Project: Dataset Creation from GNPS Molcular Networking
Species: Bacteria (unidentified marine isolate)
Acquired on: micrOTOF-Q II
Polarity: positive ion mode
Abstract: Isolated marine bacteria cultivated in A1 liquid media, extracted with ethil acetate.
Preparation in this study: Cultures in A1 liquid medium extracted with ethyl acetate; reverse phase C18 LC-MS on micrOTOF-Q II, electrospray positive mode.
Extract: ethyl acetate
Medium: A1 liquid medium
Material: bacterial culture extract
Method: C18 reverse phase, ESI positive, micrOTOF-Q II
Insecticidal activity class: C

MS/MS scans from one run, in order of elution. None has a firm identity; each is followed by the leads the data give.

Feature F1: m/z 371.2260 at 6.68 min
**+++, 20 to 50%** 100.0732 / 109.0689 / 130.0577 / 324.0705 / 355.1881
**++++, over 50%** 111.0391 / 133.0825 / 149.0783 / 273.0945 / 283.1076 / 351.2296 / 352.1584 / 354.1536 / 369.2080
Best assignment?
Tentative composition C16H35O9+. This ion alone may not settle the call. Some main peaks are unassigned, so the spectrum may be mixed.

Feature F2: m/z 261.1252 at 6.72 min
**+, up to 5%** 105.0652 [C3H9N2O2+ loss of C11H8O] / 118.0666 / 119.0585 [C7H7N2+ loss of C7H10O3] / 128.0563
**++, 5 to 20%** 91.0521 [C7H7+ loss of C7H10N2O3] / 104.0560 / 114.0532 [C5H8NO2+ loss of C9H9NO] / 121.0791 / 126.0448 / 136.0782
**+++, 20 to 50%** 261.1261
**++++, over 50%** 103.0532 [C8H7+ loss of C6H10N2O3] / 107.0484 [C7H7O+ loss of C7H10N2O2] / 120.0797 [C8H10N+ loss of C6H7NO3]
Identity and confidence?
Ion C14H17N2O3+, likely [M+H]+ of C14H16N2O3; structure open. Estimated probability 0.76.

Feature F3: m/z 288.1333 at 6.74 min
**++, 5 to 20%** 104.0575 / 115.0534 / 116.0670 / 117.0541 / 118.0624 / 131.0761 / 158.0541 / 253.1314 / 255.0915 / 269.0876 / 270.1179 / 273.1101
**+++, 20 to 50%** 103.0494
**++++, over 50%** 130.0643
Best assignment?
Formula candidates: C15H18N3O3+ (58% of fragment height).

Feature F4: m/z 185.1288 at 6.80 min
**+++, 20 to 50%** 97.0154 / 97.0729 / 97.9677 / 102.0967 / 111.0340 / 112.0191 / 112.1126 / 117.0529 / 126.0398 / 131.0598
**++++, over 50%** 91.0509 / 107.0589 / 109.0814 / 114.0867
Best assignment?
Tentative composition C9H17N2O2+. This ion alone may not settle the call. Some main peaks are unassigned, so the spectrum may be mixed.

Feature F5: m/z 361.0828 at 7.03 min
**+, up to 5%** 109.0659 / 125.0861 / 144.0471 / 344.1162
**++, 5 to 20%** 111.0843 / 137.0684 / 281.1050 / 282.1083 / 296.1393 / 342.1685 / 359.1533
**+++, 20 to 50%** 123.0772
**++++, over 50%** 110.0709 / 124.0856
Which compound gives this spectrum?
Formula candidates: C12H17N4O7S+ (63% of fragment height).

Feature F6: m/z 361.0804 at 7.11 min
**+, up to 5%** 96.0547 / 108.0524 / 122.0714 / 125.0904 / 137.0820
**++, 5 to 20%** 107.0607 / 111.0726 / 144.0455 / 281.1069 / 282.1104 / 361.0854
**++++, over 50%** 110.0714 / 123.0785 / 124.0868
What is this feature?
Formula candidates: C12H17N4O7S+ (85% of fragment height).

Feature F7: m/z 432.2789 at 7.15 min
**+, up to 5%** 283.1775 / 417.2526 / 430.1858
**++, 5 to 20%** 327.2021 / 371.2296 [C16H35O9+ loss of C2H7NO] / 416.2546
**+++, 20 to 50%** 133.0845 [C6H13O3+]
**++++, over 50%** 415.2540 [C18H39O10+ loss of NH3]
Which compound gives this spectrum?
[M+NH4]+ of C18H38O10; best candidate, uncertain: Nonaethylene glycol, OCCOCCOCCOCCOCCOCCOCCOCCOCCO. Estimated probability 0.64.
Ranked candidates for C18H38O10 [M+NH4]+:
  Nonaethylene glycol, OCCOCCOCCOCCOCCOCCOCCOCCOCCO (0.64)
  something else (0.36)

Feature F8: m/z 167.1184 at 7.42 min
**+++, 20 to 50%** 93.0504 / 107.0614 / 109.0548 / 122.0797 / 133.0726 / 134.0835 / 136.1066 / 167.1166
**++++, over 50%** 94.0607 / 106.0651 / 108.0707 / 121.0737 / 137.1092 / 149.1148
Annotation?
Ion formula C9H15N2O+; adduct and structure open. This scan alone may not settle the call. Some main peaks are unassigned, so the spectrum may be mixed.

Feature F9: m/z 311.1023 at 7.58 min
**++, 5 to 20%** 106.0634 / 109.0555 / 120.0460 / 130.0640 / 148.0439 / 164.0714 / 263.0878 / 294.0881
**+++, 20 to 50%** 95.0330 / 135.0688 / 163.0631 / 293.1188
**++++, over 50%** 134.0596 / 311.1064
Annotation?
Losses from the precursor: C6H8O6 to 135.0688. Small ions: 95.0330 C3H3N4+.

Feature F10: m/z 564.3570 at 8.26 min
**+, up to 5%** 283.1736 / 327.2032 [C14H31O8+ from *OCCOCCOCCOCCOCCOCCOCCO] / 353.2211 / 397.2345 / 415.2464 / 549.3340
**++, 5 to 20%** 133.0839 [C6H13O3+ from *CCOCCOCCO] / 309.1861 / 356.0661 / 459.2820 [C20H43O11+ from *OCCOCCOCCOCCOCCOCCOCCOCCOCCOCCO] / 503.3091 [C22H47O12+ from *OCCOCCOCCOCCOCCOCCOCCOCCOCCOCCOCCO]
**+++, 20 to 50%** 548.3345 / 564.3566 [precursor]
**++++, over 50%** 547.3351 [C24H51O13+ loss of NH3]
Which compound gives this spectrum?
Likely dodecaethylene glycol, OCCOCCOCCOCCOCCOCCOCCOCCOCCOCCOCCOCCO (C24H50O13, [M+NH4]+). Likely class: Organooxygen compounds. Estimated probability 0.79.
Ranked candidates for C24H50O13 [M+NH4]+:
  dodecaethylene glycol, OCCOCCOCCOCCOCCOCCOCCOCCOCCOCCOCCOCCO (0.79)
  something else (0.21)

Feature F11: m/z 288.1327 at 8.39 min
**+, up to 5%** 104.0474 / 128.0541 / 268.1091 / 286.1411
**++, 5 to 20%** 94.0651 [C6H8N+ loss of C9H10N2O3] / 118.0664 [C8H8N+ loss of C7H10N2O3] / 126.0737 / 146.0627 / 153.0664 [C7H9N2O2+ loss of C8H9NO] / 195.0777 / 288.1324 [precursor]
**+++, 20 to 50%** 120.0443 [C7H6NO+ loss of C8H12N2O2] / 132.0434 [C8H6NO+ loss of C7H12N2O2]
**++++, over 50%** 125.0700 [C6H9N2O+ loss of C9H9NO2]
Best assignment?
Tentative composition C15H18N3O3+. Estimated probability 0.80.

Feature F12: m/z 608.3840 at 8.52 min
**+, up to 5%** 265.1577 / 327.2094 [C25H27+] / 353.2165 / 371.2284 [C16H35O9+ from *OCCOCCOCCOCCOCCOCCOCCOCCO] / 503.3167 / 547.3295 / 606.2208
**++, 5 to 20%** 133.0850 [C6H13O3+ from *CCOCCOCCO] / 309.1870 / 397.2422 / 593.3599
**+++, 20 to 50%** 592.3654
**++++, over 50%** 591.3585 [C26H55O14+ loss of NH3] / 608.3843 [precursor]
What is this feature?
Likely HO-PEG13-OH, OCCOCCOCCOCCOCCOCCOCCOCCOCCOCCOCCOCCOCCO (C26H54O14, [M+NH4]+). Estimated probability 0.74.
Ranked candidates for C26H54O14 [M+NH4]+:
  HO-PEG13-OH, OCCOCCOCCOCCOCCOCCOCCOCCOCCOCCOCCOCCOCCO (0.74)
  something else (0.26)

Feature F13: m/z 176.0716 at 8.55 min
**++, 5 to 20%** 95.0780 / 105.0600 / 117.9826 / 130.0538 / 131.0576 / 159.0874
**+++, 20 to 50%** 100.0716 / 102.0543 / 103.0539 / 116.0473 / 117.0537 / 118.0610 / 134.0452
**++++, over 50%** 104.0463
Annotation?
Tentative composition C10H10NO2+. Some main peaks are unassigned, so the spectrum may be mixed.

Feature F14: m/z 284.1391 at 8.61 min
**+, up to 5%** 132.0778 [C4H10N3O2+ loss of C12H8]
**++, 5 to 20%** 103.0521 [C8H7+ loss of C8H11N3O2] / 131.0687 / 267.1121 [C16H15N2O2+ loss of NH3] / 284.1378 [precursor]
**++++, over 50%** 130.0645 [C9H8N+ loss of C7H10N2O2]
Which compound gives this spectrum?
Tentatively cyclo(L-Trp-L-Pro), O=C1NC(Cc2c[nH]c3ccccc23)C(=O)N2CCCC12 or a related isomer (C16H17N3O2, [M+H]+). Estimated probability 0.54.
Ranked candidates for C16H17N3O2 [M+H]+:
  cyclo(L-Trp-L-Pro), O=C1NC(Cc2c[nH]c3ccccc23)C(=O)N2CCCC12 (0.46)
  something else (0.54)

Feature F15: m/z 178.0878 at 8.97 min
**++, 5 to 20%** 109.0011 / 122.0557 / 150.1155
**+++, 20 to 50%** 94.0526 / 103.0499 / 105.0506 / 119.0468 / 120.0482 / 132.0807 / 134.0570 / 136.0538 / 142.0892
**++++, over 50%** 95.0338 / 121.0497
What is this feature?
Tentative composition C10H12NO2+. This scan alone may not settle the call. Some main peaks are unassigned, so the spectrum may be mixed.
